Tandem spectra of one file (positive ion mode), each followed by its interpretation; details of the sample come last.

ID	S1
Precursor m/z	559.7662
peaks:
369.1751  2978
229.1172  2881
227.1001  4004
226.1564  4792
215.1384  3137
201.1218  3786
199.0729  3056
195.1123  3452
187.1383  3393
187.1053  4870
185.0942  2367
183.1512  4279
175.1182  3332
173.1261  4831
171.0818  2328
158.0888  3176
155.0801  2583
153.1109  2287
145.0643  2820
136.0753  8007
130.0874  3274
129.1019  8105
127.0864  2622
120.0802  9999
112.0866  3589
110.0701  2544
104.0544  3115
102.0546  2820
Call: Low-mass fragments fit 130.0874 C6H12NO2+, 102.0546 C4H8NO2+. Retention 261 s.

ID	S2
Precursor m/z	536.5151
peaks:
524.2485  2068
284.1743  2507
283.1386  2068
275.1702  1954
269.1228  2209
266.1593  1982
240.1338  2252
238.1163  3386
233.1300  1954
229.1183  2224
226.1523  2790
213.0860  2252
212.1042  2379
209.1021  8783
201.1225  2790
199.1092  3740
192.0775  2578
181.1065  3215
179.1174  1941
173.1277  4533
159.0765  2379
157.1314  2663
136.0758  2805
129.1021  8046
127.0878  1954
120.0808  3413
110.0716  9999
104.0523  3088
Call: Low-mass fragments fit 127.0878 C6H11N2O+. Retention 262 s.

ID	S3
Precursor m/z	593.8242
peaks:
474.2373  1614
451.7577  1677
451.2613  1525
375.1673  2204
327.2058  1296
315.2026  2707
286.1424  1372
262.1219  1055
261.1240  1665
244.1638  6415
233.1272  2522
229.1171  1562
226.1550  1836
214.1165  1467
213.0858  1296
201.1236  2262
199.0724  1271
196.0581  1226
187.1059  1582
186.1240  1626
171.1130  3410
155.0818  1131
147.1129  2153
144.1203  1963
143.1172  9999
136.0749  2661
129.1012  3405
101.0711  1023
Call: Low-mass fragments fit 101.0711 C4H9N2O+. Retention 263 s.

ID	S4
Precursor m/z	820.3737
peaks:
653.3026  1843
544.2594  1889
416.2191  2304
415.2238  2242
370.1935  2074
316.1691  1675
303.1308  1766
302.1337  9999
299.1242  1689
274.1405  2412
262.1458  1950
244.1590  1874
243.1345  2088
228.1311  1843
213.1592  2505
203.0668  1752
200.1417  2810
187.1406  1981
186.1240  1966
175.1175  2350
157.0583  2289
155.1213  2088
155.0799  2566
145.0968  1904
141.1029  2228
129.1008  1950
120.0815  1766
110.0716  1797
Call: Low-mass fragments fit 141.1029 C7H13N2O+. Retention 264 s.

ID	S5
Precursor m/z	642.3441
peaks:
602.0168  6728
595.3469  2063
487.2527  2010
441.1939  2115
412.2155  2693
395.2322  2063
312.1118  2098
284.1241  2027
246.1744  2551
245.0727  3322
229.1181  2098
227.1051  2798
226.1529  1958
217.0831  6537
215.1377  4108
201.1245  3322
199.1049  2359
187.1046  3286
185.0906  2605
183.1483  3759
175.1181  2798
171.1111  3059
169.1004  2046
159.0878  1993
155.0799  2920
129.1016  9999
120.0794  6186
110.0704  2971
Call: Ion formula probably C28H48N7O10+. The call may need more than this one scan. Confidence 0.59. Retention 267 s.
Assigned peaks: 110.0704 = C5H8N3+; 159.0878 = C5H11N4O2+; 169.1004 = C13H13+; 175.1181 = C6H15N4O2+; 183.1483 = C10H19N2O+; 185.0906 = C8H13N2O3+; 199.1049 = C4H15N4O5+; 201.1245 = C9H17N2O3+; 215.1377 = C10H19N2O3+

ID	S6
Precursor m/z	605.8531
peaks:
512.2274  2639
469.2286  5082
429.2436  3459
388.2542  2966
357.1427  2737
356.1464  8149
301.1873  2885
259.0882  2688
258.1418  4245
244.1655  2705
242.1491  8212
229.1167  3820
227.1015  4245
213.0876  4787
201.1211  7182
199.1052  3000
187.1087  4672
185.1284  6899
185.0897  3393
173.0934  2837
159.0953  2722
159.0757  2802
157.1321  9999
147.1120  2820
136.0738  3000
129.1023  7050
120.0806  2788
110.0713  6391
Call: No annotation. Retention 273 s.

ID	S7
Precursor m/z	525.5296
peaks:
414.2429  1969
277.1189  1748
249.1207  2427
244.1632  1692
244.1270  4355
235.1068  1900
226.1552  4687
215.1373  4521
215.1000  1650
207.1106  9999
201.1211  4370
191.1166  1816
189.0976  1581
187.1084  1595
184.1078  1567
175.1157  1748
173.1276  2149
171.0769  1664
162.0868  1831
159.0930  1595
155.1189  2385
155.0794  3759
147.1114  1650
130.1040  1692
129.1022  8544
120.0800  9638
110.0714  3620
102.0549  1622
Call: Ranked ion formulas (unconfirmed): C33H69N2O2+ (score 0.14, explains 42%). Low-mass fragments fit 155.1189 C8H15N2O+, 147.1114 C6H15N2O2+, 102.0549 C4H8NO2+. Retention 278 s.

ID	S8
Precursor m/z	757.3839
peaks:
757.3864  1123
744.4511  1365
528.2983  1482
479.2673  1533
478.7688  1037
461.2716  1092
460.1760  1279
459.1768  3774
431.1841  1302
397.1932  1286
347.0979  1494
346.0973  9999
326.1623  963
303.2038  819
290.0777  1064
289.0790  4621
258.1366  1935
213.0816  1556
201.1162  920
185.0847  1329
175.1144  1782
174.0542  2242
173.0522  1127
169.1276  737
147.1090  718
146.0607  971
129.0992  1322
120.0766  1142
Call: Unknown. Retention 288 s.

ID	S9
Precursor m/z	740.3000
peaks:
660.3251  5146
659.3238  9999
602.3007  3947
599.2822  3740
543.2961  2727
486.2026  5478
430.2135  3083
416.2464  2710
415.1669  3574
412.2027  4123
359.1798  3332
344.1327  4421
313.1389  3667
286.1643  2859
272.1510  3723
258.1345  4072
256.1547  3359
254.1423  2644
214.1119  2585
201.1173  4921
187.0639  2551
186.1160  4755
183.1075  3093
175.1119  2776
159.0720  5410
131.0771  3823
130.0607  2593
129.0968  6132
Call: Neutral losses: C2H8NO4P to 599.2822. Retention 295 s.

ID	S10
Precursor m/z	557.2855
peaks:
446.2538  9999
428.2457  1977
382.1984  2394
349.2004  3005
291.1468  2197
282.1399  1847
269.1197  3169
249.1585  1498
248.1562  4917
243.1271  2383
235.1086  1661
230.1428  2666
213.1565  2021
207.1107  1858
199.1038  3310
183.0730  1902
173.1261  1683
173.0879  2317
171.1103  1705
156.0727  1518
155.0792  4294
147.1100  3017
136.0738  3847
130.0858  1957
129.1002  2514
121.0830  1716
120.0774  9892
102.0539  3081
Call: Neutral losses: C5H7NO3 to 428.2457. Low-mass fragments fit 102.0539 C4H8NO2+. Retention 297 s.

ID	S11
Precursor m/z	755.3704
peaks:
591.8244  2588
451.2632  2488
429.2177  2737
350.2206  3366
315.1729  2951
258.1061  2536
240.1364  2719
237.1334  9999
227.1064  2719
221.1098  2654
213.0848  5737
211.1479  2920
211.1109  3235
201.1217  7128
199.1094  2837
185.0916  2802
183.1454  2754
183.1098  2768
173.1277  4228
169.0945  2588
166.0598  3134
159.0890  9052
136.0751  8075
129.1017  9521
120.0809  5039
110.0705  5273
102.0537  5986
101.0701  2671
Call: Low-mass fragments fit 102.0537 C4H8NO2+, 101.0701 C4H9N2O+. Retention 299 s.

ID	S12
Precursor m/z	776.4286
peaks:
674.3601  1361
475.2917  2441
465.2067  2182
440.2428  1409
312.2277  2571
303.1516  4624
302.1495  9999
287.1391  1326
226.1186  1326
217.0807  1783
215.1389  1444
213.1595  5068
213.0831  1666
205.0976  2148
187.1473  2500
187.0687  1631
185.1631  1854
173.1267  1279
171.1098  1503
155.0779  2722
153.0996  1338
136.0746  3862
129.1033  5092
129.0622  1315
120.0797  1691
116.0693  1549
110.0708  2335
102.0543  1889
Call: Low-mass fragments fit 116.0693 C5H10NO2+, 102.0543 C4H8NO2+. Retention 313 s.

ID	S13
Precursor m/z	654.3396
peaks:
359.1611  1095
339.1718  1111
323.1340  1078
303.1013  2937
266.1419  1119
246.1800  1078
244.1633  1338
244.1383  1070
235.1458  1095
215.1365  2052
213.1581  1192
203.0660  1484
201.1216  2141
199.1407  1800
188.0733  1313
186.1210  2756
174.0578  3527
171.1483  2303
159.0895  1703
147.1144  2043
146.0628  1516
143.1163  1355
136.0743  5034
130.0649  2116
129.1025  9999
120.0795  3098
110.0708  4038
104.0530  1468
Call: Low-mass fragments fit 130.0649 C9H8N+. Retention 315 s.

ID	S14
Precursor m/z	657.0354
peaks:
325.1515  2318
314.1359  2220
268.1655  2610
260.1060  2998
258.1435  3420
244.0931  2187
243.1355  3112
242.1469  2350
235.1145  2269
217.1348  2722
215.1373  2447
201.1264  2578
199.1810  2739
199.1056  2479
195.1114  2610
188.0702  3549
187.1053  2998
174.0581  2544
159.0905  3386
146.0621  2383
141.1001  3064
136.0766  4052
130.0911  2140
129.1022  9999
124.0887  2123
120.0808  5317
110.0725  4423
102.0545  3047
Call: Low-mass fragments fit 102.0545 C4H8NO2+. Retention 315 s.

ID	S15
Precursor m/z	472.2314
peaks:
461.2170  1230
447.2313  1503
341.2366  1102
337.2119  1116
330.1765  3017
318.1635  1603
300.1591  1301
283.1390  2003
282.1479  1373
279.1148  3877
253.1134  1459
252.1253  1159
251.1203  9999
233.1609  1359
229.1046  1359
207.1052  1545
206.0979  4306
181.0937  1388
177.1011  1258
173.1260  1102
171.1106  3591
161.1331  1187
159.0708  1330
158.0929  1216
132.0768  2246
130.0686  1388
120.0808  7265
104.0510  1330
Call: No annotation. Retention 315 s.

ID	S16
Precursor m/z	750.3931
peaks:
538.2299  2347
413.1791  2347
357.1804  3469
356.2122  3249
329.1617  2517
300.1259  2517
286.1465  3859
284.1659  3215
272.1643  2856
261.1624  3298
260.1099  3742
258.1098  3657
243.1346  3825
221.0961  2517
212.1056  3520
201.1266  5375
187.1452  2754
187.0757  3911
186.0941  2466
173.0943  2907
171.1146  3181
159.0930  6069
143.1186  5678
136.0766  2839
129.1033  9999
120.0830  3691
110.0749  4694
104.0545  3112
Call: Low-mass fragments fit 143.1186 C7H15N2O+. Retention 317 s.

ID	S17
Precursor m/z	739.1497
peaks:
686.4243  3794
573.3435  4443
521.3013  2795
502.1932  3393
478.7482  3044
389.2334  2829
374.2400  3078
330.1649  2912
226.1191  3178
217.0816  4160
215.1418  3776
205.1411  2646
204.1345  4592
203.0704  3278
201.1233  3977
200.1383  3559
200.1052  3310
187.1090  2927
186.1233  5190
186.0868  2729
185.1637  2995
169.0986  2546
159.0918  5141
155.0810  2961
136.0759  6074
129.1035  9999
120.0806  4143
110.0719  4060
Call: No annotation. Retention 321 s.

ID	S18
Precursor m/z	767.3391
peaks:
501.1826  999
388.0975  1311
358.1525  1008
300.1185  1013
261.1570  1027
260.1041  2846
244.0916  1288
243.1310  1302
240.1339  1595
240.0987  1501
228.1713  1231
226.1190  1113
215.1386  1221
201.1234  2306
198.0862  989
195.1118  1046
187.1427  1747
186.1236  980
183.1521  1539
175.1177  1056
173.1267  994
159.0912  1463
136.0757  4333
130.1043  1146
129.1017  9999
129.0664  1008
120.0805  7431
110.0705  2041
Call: Unknown. Retention 325 s.

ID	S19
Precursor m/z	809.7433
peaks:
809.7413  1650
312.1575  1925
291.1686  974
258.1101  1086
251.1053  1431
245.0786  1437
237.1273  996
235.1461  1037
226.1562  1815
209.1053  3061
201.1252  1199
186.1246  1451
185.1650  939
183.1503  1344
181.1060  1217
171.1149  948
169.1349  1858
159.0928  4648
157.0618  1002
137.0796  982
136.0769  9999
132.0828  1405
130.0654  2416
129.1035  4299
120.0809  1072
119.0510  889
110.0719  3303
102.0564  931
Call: Low-mass fragments fit 130.0654 C9H8N+. Retention 326 s.

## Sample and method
Sample origin: Homo sapiens
Acquired on: maXis
Preparation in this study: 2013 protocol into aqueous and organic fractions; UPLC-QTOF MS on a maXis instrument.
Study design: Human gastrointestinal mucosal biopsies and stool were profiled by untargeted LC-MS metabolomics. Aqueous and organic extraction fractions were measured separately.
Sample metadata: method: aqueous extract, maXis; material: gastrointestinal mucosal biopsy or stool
Data set: Human dataset
